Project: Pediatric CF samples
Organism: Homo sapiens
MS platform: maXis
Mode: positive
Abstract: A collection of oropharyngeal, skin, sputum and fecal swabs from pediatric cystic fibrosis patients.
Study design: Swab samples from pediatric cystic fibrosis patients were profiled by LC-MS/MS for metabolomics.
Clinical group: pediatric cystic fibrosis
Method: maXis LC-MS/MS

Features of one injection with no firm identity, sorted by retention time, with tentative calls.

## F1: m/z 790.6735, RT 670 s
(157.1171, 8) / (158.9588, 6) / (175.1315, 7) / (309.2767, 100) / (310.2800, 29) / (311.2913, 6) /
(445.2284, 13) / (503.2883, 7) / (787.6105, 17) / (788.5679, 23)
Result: C45H92NO9+; most likely C45H88O9 as [M+NH4]+. No structure assigned. This scan alone may not settle the call. (p = 0.74).
Assigned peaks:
- 309.2767: C20H37O2+
- 175.1315: C9H19O3+
Chance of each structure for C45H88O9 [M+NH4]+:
- 15% CCCCCCCCC=CCCCCCCCC(=O)OCCOCCOCCOCCOCCOCCOCCOCCCCCCCCCCCCC (in silico)
- 85% something else

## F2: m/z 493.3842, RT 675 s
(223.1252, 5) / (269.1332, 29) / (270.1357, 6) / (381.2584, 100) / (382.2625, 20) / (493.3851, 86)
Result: C28H54NaO5+; most likely C28H54O5 as [M+Na]+. No structure assigned. This scan alone may not settle the call. (p = 0.83).
Assigned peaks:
- 493.3851: precursor
- 381.2584: C20H38NaO5+

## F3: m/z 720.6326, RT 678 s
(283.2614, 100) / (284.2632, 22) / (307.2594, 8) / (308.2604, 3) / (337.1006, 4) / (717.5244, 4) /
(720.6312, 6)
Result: Tentatively CCCCCCCCCCCCCCCC(=O)OCCOCCOCCOCCOCCOCCOCCCCCCCCCCCCC or a related isomer (C41H82O8, [M+NH4]+). (p = 0.62).
Assigned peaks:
- 720.6312: precursor
- 283.2614: C18H35O2+
Chance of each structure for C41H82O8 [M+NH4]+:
- 62% CCCCCCCCCCCCCCCC(=O)OCCOCCOCCOCCOCCOCCOCCCCCCCCCCCCC
- 38% something else

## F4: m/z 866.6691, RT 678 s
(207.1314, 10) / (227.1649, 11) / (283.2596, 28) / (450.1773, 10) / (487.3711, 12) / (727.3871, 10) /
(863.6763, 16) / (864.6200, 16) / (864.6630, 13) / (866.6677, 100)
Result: Best ion formula, uncertain: C48H93NNaO10+. This ion alone may not settle the call.

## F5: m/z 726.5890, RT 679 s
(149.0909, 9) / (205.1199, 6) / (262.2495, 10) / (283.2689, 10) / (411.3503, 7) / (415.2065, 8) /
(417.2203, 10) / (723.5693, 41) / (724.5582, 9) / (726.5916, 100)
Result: Ion formula C42H80NO8+; adduct and structure open. This scan alone may not settle the call.

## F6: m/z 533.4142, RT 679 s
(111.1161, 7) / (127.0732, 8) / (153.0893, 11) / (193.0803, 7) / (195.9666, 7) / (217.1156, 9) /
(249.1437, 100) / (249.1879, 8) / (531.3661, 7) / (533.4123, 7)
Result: Best ion formula, uncertain: C31H58NaO5+. This ion alone may not settle the call.

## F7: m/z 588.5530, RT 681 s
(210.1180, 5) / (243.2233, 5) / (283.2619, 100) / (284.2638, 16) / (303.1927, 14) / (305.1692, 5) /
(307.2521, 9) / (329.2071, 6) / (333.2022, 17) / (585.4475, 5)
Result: C35H74NO5+; most likely C35H70O5 as [M+NH4]+. No structure assigned. This scan alone may not settle the call. (p = 0.83).
Assigned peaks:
- 283.2619: C18H35O2+
Chance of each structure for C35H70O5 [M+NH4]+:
- 42% 2-[2-(2-tridecoxyethoxy)ethoxy]ethyl hexadecanoate, CCCCCCCCCCCCCCCC(=O)OCCOCCOCCOCCCCCCCCCCCCC
- 58% something else

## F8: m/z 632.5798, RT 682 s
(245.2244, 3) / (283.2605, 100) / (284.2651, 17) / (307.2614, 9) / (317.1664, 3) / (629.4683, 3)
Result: Ion formula C37H78NO6+; adduct and structure open. This scan alone may not settle the call.

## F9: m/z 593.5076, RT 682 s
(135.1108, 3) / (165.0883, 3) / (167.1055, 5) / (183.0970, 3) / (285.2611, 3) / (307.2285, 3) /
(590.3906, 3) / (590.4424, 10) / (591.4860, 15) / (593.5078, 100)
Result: Best ion formula, uncertain: C35H70NaO5+. This ion alone may not settle the call.

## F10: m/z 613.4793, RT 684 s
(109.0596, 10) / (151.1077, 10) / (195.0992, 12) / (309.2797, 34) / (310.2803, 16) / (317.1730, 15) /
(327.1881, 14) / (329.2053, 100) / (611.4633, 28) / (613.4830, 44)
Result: Best ion formula, uncertain: C39H65O5+. This scan alone may not settle the call. Some main peaks are unassigned, so the spectrum may be mixed.

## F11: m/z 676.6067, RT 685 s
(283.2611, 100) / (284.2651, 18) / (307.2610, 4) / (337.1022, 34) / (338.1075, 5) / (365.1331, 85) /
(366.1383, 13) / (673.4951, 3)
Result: [M+NH4]+ of C39H78O7; probably CCCCCCCCCCCCCCCC(=O)OCCOCCOCCOCCOCCOCCCCCCCCCCCCC or a near isomer.

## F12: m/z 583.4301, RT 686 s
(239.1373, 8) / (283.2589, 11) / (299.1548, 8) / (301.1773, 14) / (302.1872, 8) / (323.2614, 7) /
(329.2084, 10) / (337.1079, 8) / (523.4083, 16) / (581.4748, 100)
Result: Best ion formula, uncertain: C35H60NaO5+. This ion alone may not settle the call. Some main peaks are unassigned, so the spectrum may be mixed.

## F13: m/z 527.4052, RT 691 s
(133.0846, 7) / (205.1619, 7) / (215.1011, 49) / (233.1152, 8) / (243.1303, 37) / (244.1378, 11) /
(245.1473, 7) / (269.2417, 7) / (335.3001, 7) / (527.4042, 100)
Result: Best ion formula, uncertain: C29H55N2O6+. This scan alone may not settle the call.

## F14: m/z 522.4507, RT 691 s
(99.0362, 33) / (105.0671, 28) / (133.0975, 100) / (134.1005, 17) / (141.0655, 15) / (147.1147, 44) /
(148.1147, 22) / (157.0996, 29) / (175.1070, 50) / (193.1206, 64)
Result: Best ion formula, uncertain: C32H60NO4+. This scan alone may not settle the call. Some main peaks are unassigned, so the spectrum may be mixed.

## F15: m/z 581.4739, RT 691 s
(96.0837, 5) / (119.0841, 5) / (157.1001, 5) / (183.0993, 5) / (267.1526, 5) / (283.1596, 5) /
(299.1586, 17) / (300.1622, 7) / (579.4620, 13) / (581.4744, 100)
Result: Best ion formula, uncertain: C33H66NaO6+. This ion alone may not settle the call.

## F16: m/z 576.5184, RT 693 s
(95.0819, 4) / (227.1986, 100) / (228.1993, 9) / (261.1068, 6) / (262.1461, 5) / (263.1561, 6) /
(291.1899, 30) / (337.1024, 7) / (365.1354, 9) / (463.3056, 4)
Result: Ion formula C33H70NO6+; adduct and structure open. This scan alone may not settle the call.

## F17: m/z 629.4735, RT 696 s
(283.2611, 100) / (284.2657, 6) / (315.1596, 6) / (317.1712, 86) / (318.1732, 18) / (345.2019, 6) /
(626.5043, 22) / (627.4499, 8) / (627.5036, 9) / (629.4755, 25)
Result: Best ion formula, uncertain: C39H65O6+. This scan alone may not settle the call. Some main peaks are unassigned, so the spectrum may be mixed.

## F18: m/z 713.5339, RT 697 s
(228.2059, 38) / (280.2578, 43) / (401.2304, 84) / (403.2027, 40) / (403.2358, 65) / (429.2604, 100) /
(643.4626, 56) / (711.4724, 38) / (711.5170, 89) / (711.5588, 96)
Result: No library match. No formula scored well.

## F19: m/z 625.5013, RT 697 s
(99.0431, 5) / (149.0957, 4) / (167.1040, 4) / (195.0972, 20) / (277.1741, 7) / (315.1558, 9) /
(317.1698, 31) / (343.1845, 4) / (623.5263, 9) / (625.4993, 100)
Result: Best ion formula, uncertain: C35H70NaO7+. This ion alone may not settle the call.

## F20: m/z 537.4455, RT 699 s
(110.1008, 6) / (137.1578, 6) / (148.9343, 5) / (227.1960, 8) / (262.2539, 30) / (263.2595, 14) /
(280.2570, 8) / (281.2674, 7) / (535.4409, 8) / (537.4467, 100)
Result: Best ion formula, uncertain: C31H62NaO5+. This ion alone may not settle the call.

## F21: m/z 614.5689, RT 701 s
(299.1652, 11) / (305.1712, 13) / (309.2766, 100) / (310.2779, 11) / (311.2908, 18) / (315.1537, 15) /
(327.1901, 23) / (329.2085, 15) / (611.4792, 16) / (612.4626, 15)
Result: Best ion formula, uncertain: C37H76NO5+.

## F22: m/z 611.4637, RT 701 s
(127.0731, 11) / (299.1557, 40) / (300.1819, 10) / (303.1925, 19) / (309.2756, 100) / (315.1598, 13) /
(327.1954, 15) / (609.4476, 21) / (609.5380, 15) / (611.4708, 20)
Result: Best ion formula, uncertain: C37H64NaO5+.
Assigned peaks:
- 327.1954: C21H27O3+
- 309.2756: C18H38NaO2+
- 303.1925: C17H28NaO3+
- 127.0731: C5H12NaO2+

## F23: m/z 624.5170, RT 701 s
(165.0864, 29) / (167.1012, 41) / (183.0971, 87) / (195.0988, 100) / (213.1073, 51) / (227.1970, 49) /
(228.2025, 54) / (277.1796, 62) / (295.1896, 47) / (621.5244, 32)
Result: Best ion formula, uncertain: C37H70NO6+. This scan alone may not settle the call. Some main peaks are unassigned, so the spectrum may be mixed.

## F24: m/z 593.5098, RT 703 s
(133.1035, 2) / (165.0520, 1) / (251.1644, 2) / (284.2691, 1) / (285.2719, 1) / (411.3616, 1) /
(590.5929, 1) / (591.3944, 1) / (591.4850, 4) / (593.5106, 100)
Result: Best ion formula, uncertain: C35H70NaO5+. This ion alone may not settle the call.

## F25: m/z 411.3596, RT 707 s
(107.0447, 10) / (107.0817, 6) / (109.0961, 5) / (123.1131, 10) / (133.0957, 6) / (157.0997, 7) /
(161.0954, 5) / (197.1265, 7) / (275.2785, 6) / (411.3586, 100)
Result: Best ion formula, uncertain: C29H47O+. This scan alone may not settle the call.

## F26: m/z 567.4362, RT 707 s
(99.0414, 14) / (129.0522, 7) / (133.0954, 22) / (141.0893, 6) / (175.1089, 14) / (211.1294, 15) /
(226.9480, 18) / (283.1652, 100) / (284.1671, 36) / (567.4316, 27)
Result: Best ion formula, uncertain: C37H59O4+. This scan alone may not settle the call. Some main peaks are unassigned, so the spectrum may be mixed.

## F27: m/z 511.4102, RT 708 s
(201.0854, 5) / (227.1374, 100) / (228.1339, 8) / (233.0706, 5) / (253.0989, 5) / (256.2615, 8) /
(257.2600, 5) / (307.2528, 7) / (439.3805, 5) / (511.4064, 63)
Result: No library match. Ranked ion formulas (unconfirmed): C29H55N2O5+ (score 0.10, explains 47%).

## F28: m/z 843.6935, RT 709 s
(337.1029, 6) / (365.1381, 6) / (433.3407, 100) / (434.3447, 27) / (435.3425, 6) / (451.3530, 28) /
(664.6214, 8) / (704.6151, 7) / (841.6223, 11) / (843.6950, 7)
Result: Best ion formula, uncertain: C58H92NaO2+. (p = 0.85).
Assigned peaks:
- 843.6950: precursor
- 451.3530: C29H48NaO2+
- 433.3407: C29H46NaO+

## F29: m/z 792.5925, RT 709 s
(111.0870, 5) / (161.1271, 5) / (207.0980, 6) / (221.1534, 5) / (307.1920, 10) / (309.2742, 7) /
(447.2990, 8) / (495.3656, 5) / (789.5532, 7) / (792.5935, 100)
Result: Ion formula C44H83NNaO9+; adduct and structure open. This ion alone may not settle the call.

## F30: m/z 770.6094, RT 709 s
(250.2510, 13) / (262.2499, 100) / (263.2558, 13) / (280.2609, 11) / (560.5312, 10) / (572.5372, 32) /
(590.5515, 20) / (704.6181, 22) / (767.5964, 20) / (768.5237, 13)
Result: Ion formula C44H84NO9+; adduct and structure open.
